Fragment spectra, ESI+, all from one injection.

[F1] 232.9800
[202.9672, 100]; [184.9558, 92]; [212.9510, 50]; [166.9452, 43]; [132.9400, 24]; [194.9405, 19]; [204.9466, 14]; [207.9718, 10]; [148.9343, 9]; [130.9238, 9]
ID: Reads as inorganic or metal-containing ion. Estimated probability 0.80. RT = 2 s

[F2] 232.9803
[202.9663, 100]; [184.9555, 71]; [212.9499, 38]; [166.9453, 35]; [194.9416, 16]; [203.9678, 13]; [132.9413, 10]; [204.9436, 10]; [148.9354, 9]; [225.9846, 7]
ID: Reads as inorganic or metal-containing ion. Estimated probability 0.80. RT = 5 s

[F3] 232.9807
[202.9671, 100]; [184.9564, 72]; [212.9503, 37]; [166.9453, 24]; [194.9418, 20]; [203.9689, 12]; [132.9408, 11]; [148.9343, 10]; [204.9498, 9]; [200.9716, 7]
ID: Reads as inorganic or metal-containing ion. Estimated probability 0.80. RT = 37 s

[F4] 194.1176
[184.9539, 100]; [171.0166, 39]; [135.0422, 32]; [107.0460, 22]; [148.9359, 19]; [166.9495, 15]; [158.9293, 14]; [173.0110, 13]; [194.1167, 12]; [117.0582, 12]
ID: Tentative composition C11H16NO2+. This spectrum alone may not be enough to confirm it. Much of the strong signal is not assigned to this ion. RT = 58 s

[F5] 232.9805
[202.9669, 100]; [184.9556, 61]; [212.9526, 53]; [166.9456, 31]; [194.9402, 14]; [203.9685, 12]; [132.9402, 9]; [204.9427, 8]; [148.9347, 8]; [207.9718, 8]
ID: Reads as inorganic or metal-containing ion. Estimated probability 0.80. RT = 70 s

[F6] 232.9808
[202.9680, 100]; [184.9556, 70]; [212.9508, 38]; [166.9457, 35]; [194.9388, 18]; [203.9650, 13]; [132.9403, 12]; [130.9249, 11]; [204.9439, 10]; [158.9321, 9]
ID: Reads as inorganic or metal-containing ion. Estimated probability 0.80. RT = 104 s

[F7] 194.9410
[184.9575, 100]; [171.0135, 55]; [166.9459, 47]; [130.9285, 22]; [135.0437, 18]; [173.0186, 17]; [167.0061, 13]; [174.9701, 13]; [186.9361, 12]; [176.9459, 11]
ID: Reads as inorganic or metal-containing ion. Estimated probability 0.65. RT = 122 s

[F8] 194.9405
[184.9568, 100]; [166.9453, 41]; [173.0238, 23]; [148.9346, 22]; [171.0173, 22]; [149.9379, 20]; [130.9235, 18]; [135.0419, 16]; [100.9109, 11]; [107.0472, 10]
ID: Reads as inorganic or metal-containing ion. Estimated probability 0.65. RT = 127 s

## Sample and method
MS platform: maXis
Run details: run type: blank
Data set: C.acnes and S.aureus BHI coculture
Repository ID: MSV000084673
